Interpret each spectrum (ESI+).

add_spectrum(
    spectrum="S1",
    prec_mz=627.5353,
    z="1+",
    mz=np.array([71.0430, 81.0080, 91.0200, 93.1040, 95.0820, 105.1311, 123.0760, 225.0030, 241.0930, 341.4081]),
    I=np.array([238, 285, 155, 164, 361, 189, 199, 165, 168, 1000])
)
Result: Ion formula probably C41H71O4+. RT = 32.9 min

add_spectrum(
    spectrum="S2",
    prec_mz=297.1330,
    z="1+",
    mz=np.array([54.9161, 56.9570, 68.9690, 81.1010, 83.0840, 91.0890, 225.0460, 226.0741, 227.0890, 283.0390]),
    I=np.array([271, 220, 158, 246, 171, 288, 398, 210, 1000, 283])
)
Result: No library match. Formula: undetermined. RT = 33.1 min

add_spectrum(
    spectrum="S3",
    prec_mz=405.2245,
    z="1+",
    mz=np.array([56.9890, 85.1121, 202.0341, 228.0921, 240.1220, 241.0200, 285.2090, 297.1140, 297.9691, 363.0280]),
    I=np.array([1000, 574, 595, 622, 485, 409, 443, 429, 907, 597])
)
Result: Ion formula probably C21H34NaO6+. Another ion of the same compound would help confirm this. Much of the strong signal is not assigned to this ion. RT = 33.6 min

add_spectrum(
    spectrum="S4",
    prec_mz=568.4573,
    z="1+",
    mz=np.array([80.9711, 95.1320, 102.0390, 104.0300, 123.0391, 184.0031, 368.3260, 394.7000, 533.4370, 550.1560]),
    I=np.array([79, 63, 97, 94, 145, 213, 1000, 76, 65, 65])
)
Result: Ion formula probably C33H62NO6+. (p = 0.57). RT = 33.6 min

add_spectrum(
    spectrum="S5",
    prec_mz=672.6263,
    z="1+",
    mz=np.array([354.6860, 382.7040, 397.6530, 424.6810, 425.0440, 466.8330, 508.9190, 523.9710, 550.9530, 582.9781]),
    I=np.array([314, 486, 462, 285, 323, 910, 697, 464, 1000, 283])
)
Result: Reads as inorganic or metal-containing ion. (p = 0.65). RT = 33.7 min

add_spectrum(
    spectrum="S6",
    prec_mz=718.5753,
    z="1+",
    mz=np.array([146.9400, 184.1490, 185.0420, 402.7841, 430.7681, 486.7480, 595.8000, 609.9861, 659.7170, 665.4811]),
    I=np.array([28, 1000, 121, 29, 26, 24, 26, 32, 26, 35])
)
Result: Ion formula probably C40H81NO7P+. This scan alone may not settle the call. Much of the strong signal is not assigned to this ion. RT = 33.4 min

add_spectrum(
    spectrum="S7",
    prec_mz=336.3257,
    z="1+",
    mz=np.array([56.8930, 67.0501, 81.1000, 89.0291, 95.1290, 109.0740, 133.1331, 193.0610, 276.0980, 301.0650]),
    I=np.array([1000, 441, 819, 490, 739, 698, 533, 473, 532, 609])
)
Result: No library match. Formula: undetermined. RT = 33.2 min

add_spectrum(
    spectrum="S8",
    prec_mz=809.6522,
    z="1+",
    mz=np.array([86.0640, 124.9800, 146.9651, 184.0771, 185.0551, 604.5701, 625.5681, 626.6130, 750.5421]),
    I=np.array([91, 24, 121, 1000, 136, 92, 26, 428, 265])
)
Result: Ion formula probably C47H90N2O6P+. RT = 33.5 min

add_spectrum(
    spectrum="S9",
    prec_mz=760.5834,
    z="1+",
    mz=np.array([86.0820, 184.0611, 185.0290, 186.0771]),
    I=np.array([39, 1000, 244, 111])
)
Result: Ion formula probably C42H83NO8P+. This scan alone may not settle the call. RT = 33.1 min

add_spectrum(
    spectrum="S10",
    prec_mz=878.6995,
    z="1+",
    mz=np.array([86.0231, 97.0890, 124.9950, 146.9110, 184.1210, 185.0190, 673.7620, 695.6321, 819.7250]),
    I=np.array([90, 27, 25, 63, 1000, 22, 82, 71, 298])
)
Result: Ion formula probably C52H97NO7P+. Another ion of the same compound would help confirm this. Much of the strong signal is not assigned to this ion. RT = 33.7 min

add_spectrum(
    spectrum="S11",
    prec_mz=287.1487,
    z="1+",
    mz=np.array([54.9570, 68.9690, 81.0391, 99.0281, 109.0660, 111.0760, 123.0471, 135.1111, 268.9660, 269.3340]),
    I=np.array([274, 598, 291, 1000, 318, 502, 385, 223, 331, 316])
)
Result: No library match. Formula: undetermined. RT = 33.7 min

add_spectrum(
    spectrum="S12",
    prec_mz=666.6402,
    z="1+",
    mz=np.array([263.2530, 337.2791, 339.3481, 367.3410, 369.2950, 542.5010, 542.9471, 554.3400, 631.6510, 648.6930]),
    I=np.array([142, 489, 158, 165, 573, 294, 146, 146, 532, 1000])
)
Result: Ion formula probably C42H84NO4+. Much of the strong signal is not assigned to this ion. RT = 33.0 min

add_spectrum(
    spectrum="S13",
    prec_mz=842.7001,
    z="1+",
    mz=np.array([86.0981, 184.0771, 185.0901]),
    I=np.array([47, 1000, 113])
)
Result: Ion formula probably C49H97NO7P+. RT = 33.3 min

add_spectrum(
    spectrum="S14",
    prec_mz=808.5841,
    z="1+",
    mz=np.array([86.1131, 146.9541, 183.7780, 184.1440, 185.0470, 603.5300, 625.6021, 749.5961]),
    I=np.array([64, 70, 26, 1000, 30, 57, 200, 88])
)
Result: Ion formula probably C46H83NO8P+. RT = 33.6 min

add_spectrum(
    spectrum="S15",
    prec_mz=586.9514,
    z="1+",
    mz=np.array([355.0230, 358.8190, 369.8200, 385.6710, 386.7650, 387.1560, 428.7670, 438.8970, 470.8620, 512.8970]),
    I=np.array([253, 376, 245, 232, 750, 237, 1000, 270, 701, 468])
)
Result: Reads as inorganic or metal-containing ion. (p = 0.65). RT = 33.5 min

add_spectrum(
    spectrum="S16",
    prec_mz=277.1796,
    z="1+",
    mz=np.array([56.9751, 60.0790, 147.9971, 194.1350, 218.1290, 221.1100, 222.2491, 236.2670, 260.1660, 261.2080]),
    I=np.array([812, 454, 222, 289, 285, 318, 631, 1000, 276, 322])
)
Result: Ion formula probably C17H25O3+. Much of the strong signal is not assigned to this ion. RT = 33.4 min

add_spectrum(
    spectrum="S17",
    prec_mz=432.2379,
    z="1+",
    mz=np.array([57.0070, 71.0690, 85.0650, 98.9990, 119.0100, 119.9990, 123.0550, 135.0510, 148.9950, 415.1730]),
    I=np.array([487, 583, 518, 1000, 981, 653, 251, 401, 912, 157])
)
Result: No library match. Formula: undetermined. RT = 33.0 min

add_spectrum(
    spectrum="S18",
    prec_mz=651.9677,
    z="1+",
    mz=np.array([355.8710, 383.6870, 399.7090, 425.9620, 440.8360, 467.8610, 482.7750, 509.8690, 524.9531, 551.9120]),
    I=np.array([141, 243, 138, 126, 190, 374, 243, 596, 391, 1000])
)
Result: Reads as inorganic or metal-containing ion. (p = 0.65). RT = 33.1 min

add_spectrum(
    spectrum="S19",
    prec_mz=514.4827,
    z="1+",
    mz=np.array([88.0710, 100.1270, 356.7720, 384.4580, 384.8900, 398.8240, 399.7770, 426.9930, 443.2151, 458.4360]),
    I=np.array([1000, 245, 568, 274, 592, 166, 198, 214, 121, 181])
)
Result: Ion formula probably C31H64NO4+. Much of the strong signal is not assigned to this ion. RT = 33.6 min

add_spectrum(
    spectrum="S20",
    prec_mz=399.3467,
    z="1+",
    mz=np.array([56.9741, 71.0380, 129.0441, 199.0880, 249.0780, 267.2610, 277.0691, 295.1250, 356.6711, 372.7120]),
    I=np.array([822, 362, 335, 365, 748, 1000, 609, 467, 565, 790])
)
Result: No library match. Formula: undetermined. RT = 33.6 min

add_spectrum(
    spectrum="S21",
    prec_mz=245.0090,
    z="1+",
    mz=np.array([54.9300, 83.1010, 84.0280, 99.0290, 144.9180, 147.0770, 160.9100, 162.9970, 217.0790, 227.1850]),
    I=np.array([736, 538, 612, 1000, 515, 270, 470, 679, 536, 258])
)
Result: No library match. Formula: undetermined. RT = 33.2 min

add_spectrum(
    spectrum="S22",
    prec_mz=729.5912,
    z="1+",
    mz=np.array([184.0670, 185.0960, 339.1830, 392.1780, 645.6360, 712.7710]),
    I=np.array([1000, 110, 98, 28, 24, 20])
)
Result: Ion formula probably C41H82N2O6P+. Much of the strong signal is not assigned to this ion. RT = 33.5 min

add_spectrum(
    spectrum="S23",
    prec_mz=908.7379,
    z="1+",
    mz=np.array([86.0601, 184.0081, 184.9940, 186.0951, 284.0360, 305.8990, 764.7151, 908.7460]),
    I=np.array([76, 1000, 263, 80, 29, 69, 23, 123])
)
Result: Ion formula probably C54H101NO7P+. The selected precursor is its M+2 isotope peak. RT = 33.4 min

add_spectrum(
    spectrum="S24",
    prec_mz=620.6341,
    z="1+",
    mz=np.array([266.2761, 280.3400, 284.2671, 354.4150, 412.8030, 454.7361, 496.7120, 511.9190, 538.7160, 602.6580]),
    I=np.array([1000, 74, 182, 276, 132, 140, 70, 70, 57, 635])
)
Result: Composition C41H82NO2+; not identified further. This scan alone may not settle the call. Much of the strong signal is not assigned to this ion. RT = 33.6 min

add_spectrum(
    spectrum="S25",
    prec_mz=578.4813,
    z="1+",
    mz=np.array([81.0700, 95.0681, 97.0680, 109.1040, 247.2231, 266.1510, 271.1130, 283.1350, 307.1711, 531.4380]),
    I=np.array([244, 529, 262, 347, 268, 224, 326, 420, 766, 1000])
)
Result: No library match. Formula: undetermined. RT = 33.8 min

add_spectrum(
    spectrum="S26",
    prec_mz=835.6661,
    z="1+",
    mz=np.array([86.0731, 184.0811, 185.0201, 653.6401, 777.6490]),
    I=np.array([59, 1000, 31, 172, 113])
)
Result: Composition C47H93N2NaO6P+; not identified further. This scan alone may not settle the call. RT = 33.1 min

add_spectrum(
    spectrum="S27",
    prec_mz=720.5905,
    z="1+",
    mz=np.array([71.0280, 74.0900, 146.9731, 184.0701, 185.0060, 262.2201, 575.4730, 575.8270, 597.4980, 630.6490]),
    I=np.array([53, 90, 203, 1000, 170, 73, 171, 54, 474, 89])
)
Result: Composition C40H83NO7P+; not identified further. RT = 33.3 min

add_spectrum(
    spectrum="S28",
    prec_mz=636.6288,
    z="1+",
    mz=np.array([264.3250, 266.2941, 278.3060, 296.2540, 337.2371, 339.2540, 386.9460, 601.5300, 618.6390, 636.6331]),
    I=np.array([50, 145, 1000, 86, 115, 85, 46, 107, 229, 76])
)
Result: Composition C41H82NO3+; not identified further. This scan alone may not settle the call. Much of the strong signal is not assigned to this ion. RT = 33.7 min

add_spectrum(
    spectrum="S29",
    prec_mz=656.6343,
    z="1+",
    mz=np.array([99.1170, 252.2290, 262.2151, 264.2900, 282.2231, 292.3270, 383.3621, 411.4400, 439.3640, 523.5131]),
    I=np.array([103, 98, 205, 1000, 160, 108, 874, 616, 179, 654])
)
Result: Ion formula probably C44H82NO2+. RT = 33.1 min

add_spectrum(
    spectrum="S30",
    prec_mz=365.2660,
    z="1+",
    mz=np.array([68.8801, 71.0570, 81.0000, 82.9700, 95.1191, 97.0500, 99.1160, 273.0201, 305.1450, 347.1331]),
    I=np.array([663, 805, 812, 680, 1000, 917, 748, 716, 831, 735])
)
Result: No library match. Formula: undetermined. RT = 33.3 min

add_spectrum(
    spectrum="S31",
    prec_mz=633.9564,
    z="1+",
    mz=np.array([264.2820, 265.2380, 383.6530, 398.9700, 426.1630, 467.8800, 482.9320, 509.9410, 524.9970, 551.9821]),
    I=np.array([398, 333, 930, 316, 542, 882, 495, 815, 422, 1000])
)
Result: Reads as inorganic or metal-containing ion. (p = 0.65). RT = 33.7 min

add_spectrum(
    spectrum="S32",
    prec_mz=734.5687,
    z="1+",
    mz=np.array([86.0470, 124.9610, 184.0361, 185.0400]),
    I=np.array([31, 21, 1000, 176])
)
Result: Ion formula probably C40H81NO8P+. (p = 0.65). RT = 33.5 min

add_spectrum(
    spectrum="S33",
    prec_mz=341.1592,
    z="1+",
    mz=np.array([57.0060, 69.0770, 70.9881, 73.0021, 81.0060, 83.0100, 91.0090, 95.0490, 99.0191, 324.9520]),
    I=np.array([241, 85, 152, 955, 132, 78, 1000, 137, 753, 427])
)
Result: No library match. Formula: undetermined. RT = 33.1 min

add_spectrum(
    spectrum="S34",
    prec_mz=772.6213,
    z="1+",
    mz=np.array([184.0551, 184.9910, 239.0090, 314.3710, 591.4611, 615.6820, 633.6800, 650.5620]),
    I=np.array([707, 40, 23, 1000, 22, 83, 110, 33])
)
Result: Ion formula probably C44H87NO7P+. Much of the strong signal is not assigned to this ion. RT = 33.1 min

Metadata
Source: Homo sapiens
Instrument: Orbitrap Eclipse
Method: MS/MS in quadrupole linear ion trap
Material: plasma (NIST SRM 1950 reference material)
Study: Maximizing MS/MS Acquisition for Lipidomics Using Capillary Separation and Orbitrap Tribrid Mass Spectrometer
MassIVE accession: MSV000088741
